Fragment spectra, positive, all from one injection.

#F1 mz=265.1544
72.081 (45) [C4H10N+]
73.086 (3)
84.080 (2)
103.054 (7) [C8H7+]
107.050 (2)
110.070 (3)
120.080 (100) [C8H10N+]
121.085 (9)
131.050 (6)
136.075 (2)
149.062 (2)
166.086 (16) [C9H12NO2+ (C5H9NO lost)]
167.092 (3)
Assignment: Ion C14H21N2O3+, likely [M+H]+ of C14H20N2O3; structure open. Elutes at 2.1 min.
Chance of each structure for C14H20N2O3 [M+H]+: Valylphenylalanine, CC(C)C(N)C(=O)NC(Cc1ccccc1)C(=O)O (0.10); none of these (0.90)

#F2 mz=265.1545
72.081 (57) [C4H10N+]
73.083 (2)
86.095 (1)
91.055 (2)
103.054 (5) [C8H7+]
110.053 (1)
110.071 (4)
120.080 (100) [C8H10N+]
121.084 (9)
129.100 (2)
131.048 (5) [C9H7O+]
136.074 (1)
146.060 (2)
149.058 (3)
166.086 (23) [C9H12NO2+ (C5H9NO lost)]
167.091 (2)
Assignment: Ion C14H21N2O3+, likely [M+H]+ of C14H20N2O3; structure open. Elutes at 2.1 min.
Chance of each structure for C14H20N2O3 [M+H]+: Valylphenylalanine, CC(C)C(N)C(=O)NC(Cc1ccccc1)C(=O)O (0.10); none of these (0.90)

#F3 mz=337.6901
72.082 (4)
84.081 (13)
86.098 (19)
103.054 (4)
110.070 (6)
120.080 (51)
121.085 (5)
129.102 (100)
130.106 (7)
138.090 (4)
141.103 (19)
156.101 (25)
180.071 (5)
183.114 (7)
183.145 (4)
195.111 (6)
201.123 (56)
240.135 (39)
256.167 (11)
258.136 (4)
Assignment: Low-mass fragments fit 84.081 C5H10N+. Elutes at 2.1 min.

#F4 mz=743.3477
84.044 (1)
86.096 (2)
102.055 (9) [C4H8NO2+]
130.049 (10) [C5H8NO3+]
148.060 (100)
149.063 (6)
197.128 (39) [C10H17N2O2+]
198.132 (4)
225.123 (21) [C11H17N2O3+]
226.127 (2)
261.144 (4)
326.171 (4)
354.166 (7)
355.168 (2)
372.177 (27)
373.180 (6)
Assignment: Ion formula probably C32H51N6O14+. This ion alone may not settle the call. Elutes at 2.3 min.

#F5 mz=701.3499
101.071 (17) [C4H9N2O+]
159.076 (14) [C6H11N2O3+]
187.072 (21)
198.088 (25)
204.098 (11)
229.155 (100) [C11H21N2O3+]
230.158 (14)
269.126 (17)
300.193 (12)
315.131 (40)
327.130 (20)
341.146 (14)
368.157 (11)
384.153 (74)
385.152 (16)
402.163 (29)
427.196 (10)
445.205 (9)
455.190 (90)
456.192 (19)
473.200 (44)
474.203 (11)
Assignment: Ion C29H49N8O12+, likely [M+H]+ of C29H48N8O12; structure open. Elutes at 2.6 min.
Chance of each structure for C29H48N8O12 [M+H]+: CC(C)CC(NC(=O)C1CCCN1C(=O)C(C)NC(=O)C(CO)NC(=O)C(CCC(N)=O)NC(=O)C(C)NC(=O)C(N)CC(=O)O)C(=O)O (0.30); none of these (0.70)

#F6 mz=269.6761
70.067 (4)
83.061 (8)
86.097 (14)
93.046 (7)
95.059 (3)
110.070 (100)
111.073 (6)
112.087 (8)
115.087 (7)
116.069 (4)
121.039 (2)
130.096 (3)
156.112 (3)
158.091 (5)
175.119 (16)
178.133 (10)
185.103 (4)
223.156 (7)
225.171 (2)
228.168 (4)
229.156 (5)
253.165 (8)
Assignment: No annotation. Elutes at 1.9 min.

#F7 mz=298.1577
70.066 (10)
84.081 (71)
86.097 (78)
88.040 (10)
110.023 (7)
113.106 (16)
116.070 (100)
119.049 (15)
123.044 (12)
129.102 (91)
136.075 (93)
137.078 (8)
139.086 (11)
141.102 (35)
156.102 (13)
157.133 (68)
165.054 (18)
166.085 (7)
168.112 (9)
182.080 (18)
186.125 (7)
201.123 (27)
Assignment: Low-mass fragments fit 116.070 C5H10NO2+, 113.106 C6H13N2+, 88.040 C3H6NO2+, 86.097 C5H12N+, 84.081 C5H10N+, 70.066 C4H8N+. Ranked ion formulas (unconfirmed): C14H24N3O2S+ (85% of fragment height). Elutes at 2.1 min.

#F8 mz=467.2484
164.070 (3) [C9H10NO2+]
170.044 (3) [C7H8NO4+]
267.168 (6)
292.198 (5) [C14H27N3NaO2+]
320.195 (6)
338.205 (54)
339.206 (8)
467.247 (100) [C20H36N4NaO7+ (precursor)]
Assignment: Ion C20H36N4NaO7+, likely [M+Na]+ of C20H36N4O7; structure open. This ion alone may not settle the call. Elutes at 1.8 min.

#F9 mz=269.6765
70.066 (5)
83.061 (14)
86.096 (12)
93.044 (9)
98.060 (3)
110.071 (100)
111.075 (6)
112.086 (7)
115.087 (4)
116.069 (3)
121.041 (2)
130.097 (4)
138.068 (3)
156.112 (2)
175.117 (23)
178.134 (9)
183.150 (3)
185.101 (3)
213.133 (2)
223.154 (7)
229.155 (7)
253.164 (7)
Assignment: No annotation. Elutes at 2.0 min.

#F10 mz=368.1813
74.060 (7) [C3H8NO+]
112.076 (20) [C6H10NO+]
113.071 (3)
120.080 (30) [C8H10N+]
121.083 (4)
130.086 (100) [C6H12NO2+]
131.092 (5)
140.069 (4)
157.097 (19) [C7H13N2O2+]
159.074 (4)
166.087 (44) [C9H12NO2+]
167.084 (4) [C13H11+]
175.108 (35) [C7H15N2O3+]
176.108 (3)
185.093 (4)
192.100 (4)
203.104 (10)
221.129 (4)
249.124 (4) [C13H17N2O3+]
267.135 (12)
268.137 (3)
306.144 (6) [C15H20N3O4+ (C2H6O2 lost)]
Assignment: [M+H]+ of C17H25N3O6; a weak lead is Thr-Thr-Phe, CC(O)C(N)C(=O)NC(C(=O)NC(Cc1ccccc1)C(=O)O)C(C)O or something close to it. Elutes at 1.7 min.
Chance of each structure for C17H25N3O6 [M+H]+: Thr-Thr-Phe, CC(O)C(N)C(=O)NC(C(=O)NC(Cc1ccccc1)C(=O)O)C(C)O (0.62); none of these (0.38)

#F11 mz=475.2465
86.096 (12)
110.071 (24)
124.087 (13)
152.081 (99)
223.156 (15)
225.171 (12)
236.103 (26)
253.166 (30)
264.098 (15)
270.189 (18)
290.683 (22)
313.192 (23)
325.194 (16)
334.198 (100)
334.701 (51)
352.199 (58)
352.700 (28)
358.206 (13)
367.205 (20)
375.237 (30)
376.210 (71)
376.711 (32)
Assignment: Precursor loses C6H10O5 to 313.192. Low-mass fragments fit 86.096 C5H12N+. Elutes at 2.4 min.

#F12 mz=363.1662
74.061 (3)
96.044 (2)
113.072 (8) [C5H9N2O+]
118.065 (2)
130.059 (3)
131.080 (7) [C5H11N2O2+]
132.079 (6) [C9H10N+]
142.067 (2)
144.083 (6)
146.059 (24) [C9H8NO+]
147.065 (2)
149.027 (2)
159.091 (25) [C10H11N2+]
160.092 (3)
170.061 (3)
188.070 (100) [C11H10NO2+]
189.072 (9)
205.097 (16) [C11H13N2O2+]
206.100 (3)
306.146 (3)
Assignment: [M+H]+ of C17H22N4O5; probably CC(O)C(NC(=O)CN)C(=O)NC(Cc1c[nH]c2ccccc12)C(=O)O or a near isomer. Elutes at 2.0 min.
Chance of each structure for C17H22N4O5 [M+H]+: CC(O)C(NC(=O)CN)C(=O)NC(Cc1c[nH]c2ccccc12)C(=O)O (0.76); none of these (0.24)

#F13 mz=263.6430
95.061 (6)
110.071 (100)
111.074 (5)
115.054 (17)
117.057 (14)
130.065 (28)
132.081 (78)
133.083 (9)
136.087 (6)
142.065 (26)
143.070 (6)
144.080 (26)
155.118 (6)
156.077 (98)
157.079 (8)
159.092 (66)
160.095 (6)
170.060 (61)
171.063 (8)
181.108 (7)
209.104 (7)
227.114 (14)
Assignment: Unknown. Elutes at 2.4 min.

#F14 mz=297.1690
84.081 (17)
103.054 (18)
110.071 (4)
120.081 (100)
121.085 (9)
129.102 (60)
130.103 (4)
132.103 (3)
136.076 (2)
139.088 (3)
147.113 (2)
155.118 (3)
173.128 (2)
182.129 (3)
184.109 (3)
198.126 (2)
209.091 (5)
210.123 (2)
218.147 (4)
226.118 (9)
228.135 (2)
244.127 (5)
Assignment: Low-mass fragments fit 120.081 C8H10N+, 103.054 C8H7+, 84.081 C5H10N+. Elutes at 2.6 min.

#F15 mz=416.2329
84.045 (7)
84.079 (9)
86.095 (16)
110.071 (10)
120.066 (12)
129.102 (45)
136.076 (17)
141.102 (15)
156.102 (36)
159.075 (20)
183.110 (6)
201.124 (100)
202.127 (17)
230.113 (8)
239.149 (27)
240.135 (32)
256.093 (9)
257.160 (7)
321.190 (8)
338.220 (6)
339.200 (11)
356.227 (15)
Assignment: Low-mass fragments fit 86.095 C5H12N+, 84.079 C5H10N+, 84.045 C4H6NO+. Elutes at 2.1 min.

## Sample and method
Organism or sample type: Homo sapiens
Instrument: maXis
Preparation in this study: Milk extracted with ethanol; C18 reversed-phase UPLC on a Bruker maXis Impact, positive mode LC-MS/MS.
Study design: Human breast milk from mothers of late preterm infants was profiled by untargeted metabolomics.
Material: breast milk
Extract: ethanol
Method: C18 RP-UPLC, positive mode, Bruker maXis Impact
Clinical group: healthy
Tags: SEED, untargeted metabolomics, human breast milk
